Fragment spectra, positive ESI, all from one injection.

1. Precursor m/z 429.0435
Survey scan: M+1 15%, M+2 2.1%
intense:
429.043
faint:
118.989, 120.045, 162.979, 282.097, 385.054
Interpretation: Losses from the precursor: CO2 to 385.054. The ion is C15H18KO12+. Another ion of the same compound would help confirm this. RT = 8.4 min Collision energy 30.

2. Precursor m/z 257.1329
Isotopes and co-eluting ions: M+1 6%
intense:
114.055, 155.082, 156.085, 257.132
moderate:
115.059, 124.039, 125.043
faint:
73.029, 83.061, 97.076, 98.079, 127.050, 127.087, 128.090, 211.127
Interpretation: The ion is C11H18N3O4+. Likely class: Carboxylic acids and derivatives. The selected precursor is its M+1 isotope peak. RT = 8.4 min Collision energy 30.

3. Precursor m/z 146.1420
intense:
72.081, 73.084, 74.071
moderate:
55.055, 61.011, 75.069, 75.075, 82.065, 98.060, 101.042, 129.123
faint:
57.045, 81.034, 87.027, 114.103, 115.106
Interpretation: Low-mass fragments fit 74.071 C2H8N3+, 72.081 C4H10N+. No confident formula. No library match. The spectrum may be mixed. RT = 8.4 min Collision energy 30.

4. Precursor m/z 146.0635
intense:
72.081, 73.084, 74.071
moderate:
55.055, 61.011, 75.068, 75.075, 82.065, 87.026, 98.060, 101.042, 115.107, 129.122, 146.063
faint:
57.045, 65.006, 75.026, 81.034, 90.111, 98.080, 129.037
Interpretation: The ion is C6H12NOS+. The spectrum may be mixed. RT = 8.5 min Collision energy 30.

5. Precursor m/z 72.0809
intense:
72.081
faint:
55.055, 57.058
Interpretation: Losses from the precursor: NH3 to 55.055. The ion is C4H10N+. RT = 8.5 min Collision energy 30.

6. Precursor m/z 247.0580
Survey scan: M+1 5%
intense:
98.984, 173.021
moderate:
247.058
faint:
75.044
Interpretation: Likely glycero-3-phospho-(1'-glycerol), O=P(O)(OCC(O)CO)OCC(O)CO (C6H15O8P, [M+H]+). RT = 8.5 min Collision energy 30.
Possible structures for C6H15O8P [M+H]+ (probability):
72% glycero-3-phospho-(1'-glycerol), O=P(O)(OCC(O)CO)OCC(O)CO
4% O=P(O)(OCC(O)CO)OC(CO)CO
24% something else

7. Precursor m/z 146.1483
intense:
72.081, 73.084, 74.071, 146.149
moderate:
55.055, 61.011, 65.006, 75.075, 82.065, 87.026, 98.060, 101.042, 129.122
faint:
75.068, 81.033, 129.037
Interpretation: The ion is C6H17N4+. The selected precursor is its M+1 isotope peak. The spectrum may be mixed. RT = 8.5 min Collision energy 30.

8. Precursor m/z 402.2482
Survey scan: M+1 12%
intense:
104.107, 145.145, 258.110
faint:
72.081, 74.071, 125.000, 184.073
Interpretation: Low-mass fragments fit 145.145 C6H17N4+, 104.107 C5H14NO+, 72.081 C4H10N+. Possible markers: 104.107 (choline). Tentative formulas, best first: C19H33N5NaO3+ (score 0.14, explains 100%). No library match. RT = 8.5 min Collision energy 30.

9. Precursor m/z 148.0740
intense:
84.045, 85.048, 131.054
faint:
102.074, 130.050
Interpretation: Low-mass fragments fit 84.045 C4H6NO+. Possible markers: 84.045 (glutamate or glutamine fragment). No confident formula. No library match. The spectrum may be mixed. RT = 8.5 min Collision energy 30.

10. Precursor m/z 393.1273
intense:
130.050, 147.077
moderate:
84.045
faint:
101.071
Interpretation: Low-mass fragments fit 147.077 C5H11N2O3+, 130.050 C5H8NO3+, 84.045 C4H6NO+. Possible markers: 84.045 (glutamate or glutamine fragment). Tentative formulas, best first: C22H21N2O3S+ (score 0.67, explains 95%). Top candidate: [M+H]+ of C22H20N2O3S. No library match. RT = 8.5 min Collision energy 30.

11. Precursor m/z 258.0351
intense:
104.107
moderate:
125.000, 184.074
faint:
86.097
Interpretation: No confident formula. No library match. The spectrum may be mixed. RT = 8.5 min Collision energy 30.

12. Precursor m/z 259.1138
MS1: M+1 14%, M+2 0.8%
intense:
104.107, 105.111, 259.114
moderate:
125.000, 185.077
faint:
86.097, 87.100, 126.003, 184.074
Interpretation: The ion is C8H21NO6P+. The selected precursor is its M+1 isotope peak. RT = 8.5 min Collision energy 30.

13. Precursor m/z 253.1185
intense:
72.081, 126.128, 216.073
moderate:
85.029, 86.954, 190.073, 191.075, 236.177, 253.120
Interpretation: Low-mass fragments fit 126.128 C8H16N+, 85.029 C4H5O2+, 72.081 C4H10N+. No confident formula. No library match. RT = 8.5 min Collision energy 30.

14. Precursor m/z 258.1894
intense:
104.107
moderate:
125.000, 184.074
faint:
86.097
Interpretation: Low-mass fragments fit 104.107 C5H14NO+, 86.097 C5H12N+. Possible markers: 104.107 (choline). Tentative formulas, best first: C14H28NOS+ (score 0.32, explains 71%). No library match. The spectrum may be mixed. RT = 8.5 min Collision energy 30.

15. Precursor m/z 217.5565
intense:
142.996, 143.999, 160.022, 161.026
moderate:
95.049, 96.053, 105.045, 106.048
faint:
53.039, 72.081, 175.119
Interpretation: No confident formula. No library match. RT = 8.5 min Collision energy 30.

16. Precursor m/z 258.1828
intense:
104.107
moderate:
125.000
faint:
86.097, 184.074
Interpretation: Low-mass fragments fit 104.107 C5H14NO+, 86.097 C5H12N+. Possible markers: 104.107 (choline). No confident formula. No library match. The spectrum may be mixed. RT = 8.5 min Collision energy 30.

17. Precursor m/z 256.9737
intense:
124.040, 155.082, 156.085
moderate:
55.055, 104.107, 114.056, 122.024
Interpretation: Low-mass fragments fit 55.055 C4H7+. No confident formula. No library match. RT = 8.5 min Collision energy 30.

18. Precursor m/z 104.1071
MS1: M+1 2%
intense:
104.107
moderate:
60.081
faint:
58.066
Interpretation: Losses from the precursor: C2H6O to 58.066. The ion is C5H14NO+. Likely class: Organonitrogen compounds. Possibly formed in the source. RT = 8.5 min Collision energy 30.

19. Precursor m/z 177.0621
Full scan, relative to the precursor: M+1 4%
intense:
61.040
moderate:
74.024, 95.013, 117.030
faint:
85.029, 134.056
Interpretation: Likely Allantoic acid, NC(=O)NC(NC(N)=O)C(=O)O (C4H8N4O4, [M+H]+). Likely class: Carboxylic acids and derivatives. RT = 8.5 min Collision energy 30.
Possible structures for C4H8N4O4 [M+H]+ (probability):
90% Allantoic acid, NC(=O)NC(NC(N)=O)C(=O)O
10% something else

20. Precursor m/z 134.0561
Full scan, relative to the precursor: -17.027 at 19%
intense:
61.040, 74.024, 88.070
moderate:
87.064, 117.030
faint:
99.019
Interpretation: Losses from the precursor: NH3 to 117.030. [M+H]+ of C3H7N3O3; best candidate, uncertain: 2-ureidoglycine, NC(=O)NC(N)C(=O)O. Likely class: Carboxylic acids and derivatives. RT = 8.5 min Collision energy 30.
Possible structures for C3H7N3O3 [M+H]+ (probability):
56% 2-ureidoglycine, NC(=O)NC(N)C(=O)O
9% 2-(carbamoylamino)-2-hydroxyacetamide, NC(=O)NC(O)C(N)=O
35% something else

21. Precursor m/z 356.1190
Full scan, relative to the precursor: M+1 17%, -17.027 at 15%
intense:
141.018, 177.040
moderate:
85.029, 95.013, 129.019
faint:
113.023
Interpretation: Tentatively ascorbyl glucoside, O=C1OC(C(O)CO)C(O)=C1OC1OC(CO)C(O)C(O)C1O or a related isomer (C12H18O11, [M+NH4]+). RT = 8.5 min Collision energy 30.
Possible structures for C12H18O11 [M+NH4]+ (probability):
68% ascorbyl glucoside, O=C1OC(C(O)CO)C(O)=C1OC1OC(CO)C(O)C(O)C1O
13% O=C1OC(C(O)CO)C(OC2OC(CO)C(O)C(O)C2O)C1=O
19% something else

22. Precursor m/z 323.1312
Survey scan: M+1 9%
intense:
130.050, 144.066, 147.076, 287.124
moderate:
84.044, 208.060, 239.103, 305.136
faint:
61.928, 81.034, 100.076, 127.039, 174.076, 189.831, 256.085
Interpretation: Low-mass fragments fit 147.076 C5H11N2O3+, 144.066 C6H10NO3+, 130.050 C5H8NO3+, 100.076 C5H10NO+, 84.044 C4H6NO+, 81.034 C5H5O+. Possible markers: 84.044 (glutamate or glutamine fragment). No confident formula. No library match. RT = 8.5 min Collision energy 30.

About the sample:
Organism: Arabidopsis thaliana
Mass spectrometer: Thermo Q Exactive HF hybrid Orbitrap
Sample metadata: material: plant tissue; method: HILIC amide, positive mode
Title: Arabidopsis Nit1 knockout metabolomics
